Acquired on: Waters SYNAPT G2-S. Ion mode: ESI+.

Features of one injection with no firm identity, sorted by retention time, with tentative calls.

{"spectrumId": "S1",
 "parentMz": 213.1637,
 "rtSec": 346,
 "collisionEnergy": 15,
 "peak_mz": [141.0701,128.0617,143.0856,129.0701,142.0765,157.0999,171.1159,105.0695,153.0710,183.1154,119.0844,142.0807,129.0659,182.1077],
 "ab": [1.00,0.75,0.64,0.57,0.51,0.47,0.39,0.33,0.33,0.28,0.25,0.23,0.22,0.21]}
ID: Best ion formula, uncertain: C16H21+. Confidence 0.78.
Peak formulas, by exact mass: 105.0695 C8H9+ | 128.0617 C10H8+• | 129.0701 C10H9+ | 141.0701 C11H9+ | 143.0856 C11H11+ | 171.1159 C13H15+

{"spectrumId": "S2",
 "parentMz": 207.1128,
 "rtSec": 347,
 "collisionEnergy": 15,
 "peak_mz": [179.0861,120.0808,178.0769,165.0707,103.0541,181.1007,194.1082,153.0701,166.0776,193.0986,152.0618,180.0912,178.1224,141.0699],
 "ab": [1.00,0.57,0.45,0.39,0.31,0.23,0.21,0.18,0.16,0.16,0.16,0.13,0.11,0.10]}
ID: By mass alone: 141.0699 C11H9+, 120.0808 C8H10N+, 103.0541 C8H7+.

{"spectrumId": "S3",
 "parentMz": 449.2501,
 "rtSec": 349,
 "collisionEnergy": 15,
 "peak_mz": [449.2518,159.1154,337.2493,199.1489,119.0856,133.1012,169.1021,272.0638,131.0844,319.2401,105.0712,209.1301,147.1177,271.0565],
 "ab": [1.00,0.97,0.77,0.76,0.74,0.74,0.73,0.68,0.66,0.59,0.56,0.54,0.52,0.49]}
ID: By mass alone: 169.1021 C13H13+, 147.1177 C11H15+, 133.1012 C10H13+, 119.0856 C9H11+. Ranked ion formulas (unconfirmed): C23H38NaO7+ (71% of fragment height).

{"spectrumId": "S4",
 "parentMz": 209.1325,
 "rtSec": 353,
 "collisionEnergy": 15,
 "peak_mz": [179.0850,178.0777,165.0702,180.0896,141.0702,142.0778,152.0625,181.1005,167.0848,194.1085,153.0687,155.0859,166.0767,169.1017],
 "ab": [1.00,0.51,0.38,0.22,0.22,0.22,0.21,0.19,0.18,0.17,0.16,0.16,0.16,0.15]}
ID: Best ion formula, uncertain: C16H17+. The call may need more than this one scan. Confidence 0.84.
Peak formulas, by exact mass: 141.0702 C11H9+ | 142.0778 C11H10+• | 152.0625 C12H8+• | 155.0859 C12H11+ | 165.0702 C13H9+ | 167.0848 C13H11+ | 169.1017 C13H13+ | 179.0850 C14H11+ | 181.1005 C14H13+ | 194.1085 C15H14+•

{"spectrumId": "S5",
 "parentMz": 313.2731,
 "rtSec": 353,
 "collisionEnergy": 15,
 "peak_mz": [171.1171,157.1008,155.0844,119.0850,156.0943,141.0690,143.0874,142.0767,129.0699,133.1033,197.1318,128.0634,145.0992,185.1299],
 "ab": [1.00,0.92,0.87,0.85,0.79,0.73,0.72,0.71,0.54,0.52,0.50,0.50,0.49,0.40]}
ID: Best ion formula, uncertain: C19H37O3+. The call may need more than this one scan.

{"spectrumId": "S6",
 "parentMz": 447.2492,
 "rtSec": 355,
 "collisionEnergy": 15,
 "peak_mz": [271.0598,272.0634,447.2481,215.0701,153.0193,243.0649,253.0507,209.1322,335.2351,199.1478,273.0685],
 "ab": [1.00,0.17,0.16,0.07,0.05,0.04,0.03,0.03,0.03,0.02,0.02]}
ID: Composition C24H40KO5+; not identified further. This ion alone may not settle the call. Some main peaks are unassigned, so the spectrum may be mixed.

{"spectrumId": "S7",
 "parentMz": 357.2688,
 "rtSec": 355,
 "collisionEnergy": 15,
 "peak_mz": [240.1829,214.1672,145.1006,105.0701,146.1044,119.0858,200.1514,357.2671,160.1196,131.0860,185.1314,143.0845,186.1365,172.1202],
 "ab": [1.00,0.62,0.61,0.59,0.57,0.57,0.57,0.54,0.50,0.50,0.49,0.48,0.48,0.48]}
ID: By mass alone: 145.1006 C11H13+, 131.0860 C10H11+, 119.0858 C9H11+, 105.0701 C8H9+.

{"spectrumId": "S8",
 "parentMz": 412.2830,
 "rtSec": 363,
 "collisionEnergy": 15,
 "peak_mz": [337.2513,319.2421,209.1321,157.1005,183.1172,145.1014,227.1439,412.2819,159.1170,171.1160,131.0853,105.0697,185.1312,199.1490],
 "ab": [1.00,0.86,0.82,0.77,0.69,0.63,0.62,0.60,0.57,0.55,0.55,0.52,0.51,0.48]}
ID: Ion C26H38NO3+, likely [M+H-2H2O]+ of C26H41NO5; structure open. Confidence 0.85.
Peak formulas, by exact mass: 105.0697 C8H9+ | 131.0853 C10H11+ | 145.1014 C11H13+ | 157.1005 C12H13+ | 159.1170 C12H15+ | 171.1160 C13H15+ | 183.1172 C14H15+ | 199.1490 C15H19+ | 209.1321 C16H17+ | 227.1439 C16H19O+ | 319.2421 C24H31+ | 337.2513 C24H33O+ | 412.2819 C26H38NO3+ (precursor)
